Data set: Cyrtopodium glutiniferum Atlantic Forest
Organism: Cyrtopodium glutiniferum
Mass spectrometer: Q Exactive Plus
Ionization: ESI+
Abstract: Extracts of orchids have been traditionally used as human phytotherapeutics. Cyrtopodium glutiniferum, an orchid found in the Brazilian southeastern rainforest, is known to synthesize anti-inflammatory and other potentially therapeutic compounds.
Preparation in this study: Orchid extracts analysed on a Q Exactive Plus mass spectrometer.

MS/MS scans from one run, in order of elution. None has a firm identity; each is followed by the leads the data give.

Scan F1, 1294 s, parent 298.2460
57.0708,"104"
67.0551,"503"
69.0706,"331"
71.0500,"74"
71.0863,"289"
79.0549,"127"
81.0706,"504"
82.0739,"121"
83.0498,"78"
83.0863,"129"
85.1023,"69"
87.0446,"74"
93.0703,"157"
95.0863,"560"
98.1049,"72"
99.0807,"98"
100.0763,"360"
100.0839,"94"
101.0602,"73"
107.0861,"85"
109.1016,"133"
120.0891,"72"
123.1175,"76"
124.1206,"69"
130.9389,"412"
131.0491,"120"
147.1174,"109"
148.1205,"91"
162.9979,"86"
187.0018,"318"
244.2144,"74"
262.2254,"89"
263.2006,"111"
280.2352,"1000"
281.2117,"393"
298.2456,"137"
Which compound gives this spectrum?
Ion formula C18H33O3+; adduct and structure open. The selected precursor is its M+1 isotope peak. Confidence 0.93.

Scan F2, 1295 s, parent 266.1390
57.0706,"149" C4H9+
67.0551,"69" C5H7+ (loss of C9H13NO4)
69.0706,"94" C5H9+ (loss of C9H11NO4)
71.0499,"58" C4H7O+ (loss of C10H13NO3)
79.0549,"83" C6H7+ (loss of C8H13NO4)
81.0343,"54" C5H5O+ (loss of C9H15NO3)
81.0705,"228" C6H9+ (loss of C8H11NO4)
83.0862,"96" C6H11+ (loss of C8H9NO4)
85.0652,"71" C5H9O+ (loss of C9H11NO3)
91.0547,"75" C7H7+ (loss of C7H13NO4)
93.0705,"86" C7H9+ (loss of C7H11NO4)
95.0861,"294" C7H11+ (loss of C7H9NO4)
98.9846,"230"
109.0651,"55" C7H9O+ (loss of C7H11NO3)
109.1017,"462" C8H13+ (loss of C6H7NO4)
121.1012,"72" C9H13+ (loss of C5H7NO4)
123.0813,"54" C8H11O+ (loss of C6H9NO3)
123.1173,"61" C9H15+ (loss of C5H5NO4)
133.1021,"72" C10H13+ (loss of C4H7NO4)
135.0542,"58"
147.1172,"86" C11H15+ (loss of C3H5NO4)
159.0678,"62"
161.0714,"73"
173.0715,"65"
178.0504,"58" C9H8NO3+ (loss of C5H12O)
189.0662,"215"
196.0609,"873" C9H10NO4+ (loss of C5H10)
203.1806,"61"
221.1904,"86"
224.0919,"1000" C11H14NO4+ (loss of C3H6)
225.1965,"172"
226.0716,"72"
231.0764,"189"
249.0872,"90"
249.1855,"242"
266.1398,"175" C14H20NO4+ (precursor)
Annotation?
Best ion formula, uncertain: C14H20NO4+. Confidence 0.72.

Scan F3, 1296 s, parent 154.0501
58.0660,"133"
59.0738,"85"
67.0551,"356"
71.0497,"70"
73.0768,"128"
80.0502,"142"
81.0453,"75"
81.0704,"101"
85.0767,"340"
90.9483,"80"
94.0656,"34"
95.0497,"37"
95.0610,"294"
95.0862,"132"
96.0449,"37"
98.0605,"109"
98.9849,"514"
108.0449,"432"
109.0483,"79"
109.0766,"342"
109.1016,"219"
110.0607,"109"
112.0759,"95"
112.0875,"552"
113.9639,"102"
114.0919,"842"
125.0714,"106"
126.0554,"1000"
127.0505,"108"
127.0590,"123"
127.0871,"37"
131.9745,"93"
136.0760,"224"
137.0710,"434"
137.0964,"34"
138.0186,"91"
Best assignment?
Ion C7H8NO3+, likely [M+H]+ of C7H7NO3; structure open. Some main peaks are unassigned, so the spectrum may be mixed.

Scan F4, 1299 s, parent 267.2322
55.0550,"145" C4H7+
67.0551,"502" C5H7+
69.0707,"333" C5H9+ (loss of C12H22O2)
71.0499,"70" C4H7O+ (loss of C13H24O)
73.0292,"324" C3H5O2+ (loss of C14H26)
79.0549,"165" C6H7+ (loss of C11H24O2)
81.0706,"566" C6H9+ (loss of C11H22O2)
83.0865,"211" C6H11+ (loss of C11H20O2)
89.0602,"146"
90.9773,"301"
91.0547,"74" C7H7+ (loss of C10H24O2)
93.0705,"207" C7H9+ (loss of C10H22O2)
95.0862,"438" C7H11+ (loss of C10H20O2)
97.0655,"155" C6H9O+ (loss of C11H22O)
97.1017,"116" C7H13+ (loss of C10H18O2)
98.9846,"147"
107.0859,"176" C8H11+ (loss of C9H20O2)
109.0652,"517" C7H9O+ (loss of C10H22O)
109.1018,"1000" C8H13+ (loss of C9H18O2)
110.0687,"61"
110.1051,"72"
119.0859,"159" C9H11+ (loss of C8H20O2)
121.0651,"198" C8H9O+ (loss of C9H22O)
121.1016,"179" C9H13+ (loss of C8H18O2)
123.1171,"199" C9H15+ (loss of C8H16O2)
131.0499,"362"
133.1017,"62" C10H13+ (loss of C7H18O2)
135.1179,"94" C10H15+ (loss of C7H16O2)
136.0620,"175"
137.0598,"168"
139.1120,"164" C9H15O+ (loss of C8H16O)
158.9643,"72"
189.0657,"111"
221.1904,"144" C15H25O+ (loss of C2H6O)
249.1855,"154"
267.2317,"218" C17H31O2+ (precursor)
Annotation?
Ion C17H31O2+, likely [M+H]+ of C17H30O2; structure open. Confidence 0.78.

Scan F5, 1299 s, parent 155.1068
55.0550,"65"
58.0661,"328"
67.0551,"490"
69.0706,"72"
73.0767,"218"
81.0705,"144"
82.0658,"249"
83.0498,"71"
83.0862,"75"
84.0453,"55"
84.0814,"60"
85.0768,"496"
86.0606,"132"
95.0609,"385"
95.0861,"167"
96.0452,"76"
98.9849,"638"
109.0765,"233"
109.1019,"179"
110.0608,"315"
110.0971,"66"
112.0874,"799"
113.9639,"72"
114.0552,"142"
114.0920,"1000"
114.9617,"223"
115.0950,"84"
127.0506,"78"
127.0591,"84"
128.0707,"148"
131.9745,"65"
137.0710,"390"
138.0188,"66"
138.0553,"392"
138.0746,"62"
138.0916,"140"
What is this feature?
Ion C9H15O2+, likely [M+H]+ of C9H14O2; structure open. Some main peaks are unassigned, so the spectrum may be mixed.

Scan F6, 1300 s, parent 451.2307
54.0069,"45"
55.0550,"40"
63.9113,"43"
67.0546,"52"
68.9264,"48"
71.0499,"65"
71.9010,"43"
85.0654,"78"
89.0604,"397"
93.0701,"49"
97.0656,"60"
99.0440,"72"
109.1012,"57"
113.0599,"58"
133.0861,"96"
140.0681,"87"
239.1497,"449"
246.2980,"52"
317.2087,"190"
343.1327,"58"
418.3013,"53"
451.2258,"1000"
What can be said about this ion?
Low-mass fragments fit 133.0861 C6H13O3+, 113.0599 C6H9O2+, 109.1012 C8H13+, 97.0656 C6H9O+, 93.0701 C7H9+, 89.0604 C4H9O2+, 85.0654 C5H9O+, 71.0499 C4H7O+, 67.0546 C5H7+.

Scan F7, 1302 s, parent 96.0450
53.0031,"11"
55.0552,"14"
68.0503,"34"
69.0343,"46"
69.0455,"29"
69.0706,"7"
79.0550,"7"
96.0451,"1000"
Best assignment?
Mass differences fit HCN to 69.0343, CO to 68.0503.

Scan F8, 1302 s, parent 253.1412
57.0707,"86" C4H9+ (loss of C8H13NaO4)
67.0549,"41" C5H7+ (loss of C7H15NaO4)
69.0707,"40" C5H9+ (loss of C7H13NaO4)
71.0495,"30" C4H7O+ (loss of C8H15NaO3)
73.0289,"31" C3H5O2+ (loss of C9H17NaO2)
81.0340,"86" C5H5O+ (loss of C7H17NaO3)
81.0704,"112" C6H9+ (loss of C6H13NaO4)
83.0859,"50" C6H11+ (loss of C6H11NaO4)
85.0290,"208" C4H5O2+ (loss of C8H17NaO2)
93.0705,"36" C7H9+ (loss of C5H13NaO4)
95.0860,"104" C7H11+ (loss of C5H11NaO4)
97.0291,"41" C5H5O2+ (loss of C7H17NaO2)
97.1018,"40" C7H13+ (loss of C5H9NaO4)
98.9848,"628"
109.1013,"41" C8H13+ (loss of C4H9NaO4)
111.0444,"122" C6H7O2+ (loss of C6H15NaO2)
119.0859,"44" C9H11+ (loss of C3H11NaO4)
122.0603,"88"
126.0554,"38"
127.0394,"44" C6H7O3+ (loss of C6H15NaO)
133.0766,"47"
145.0499,"35" C6H9O4+ (loss of C6H13Na)
148.0759,"41"
163.0602,"95"
175.0871,"39"
176.0708,"82"
179.1071,"36" C11H15O2+ (loss of CH7NaO2)
190.0859,"37"
193.1002,"33"
194.0823,"47"
197.1173,"129" C11H17O3+ (loss of CH5NaO)
211.0942,"76" C9H16NaO4+ (loss of C3H6)
218.0814,"31"
235.1095,"143"
236.0925,"113"
253.1416,"1000" C12H22NaO4+ (precursor)
Identity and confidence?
Ion C12H22NaO4+, likely [M+Na]+ of C12H22O4; structure open. Confidence 0.76.
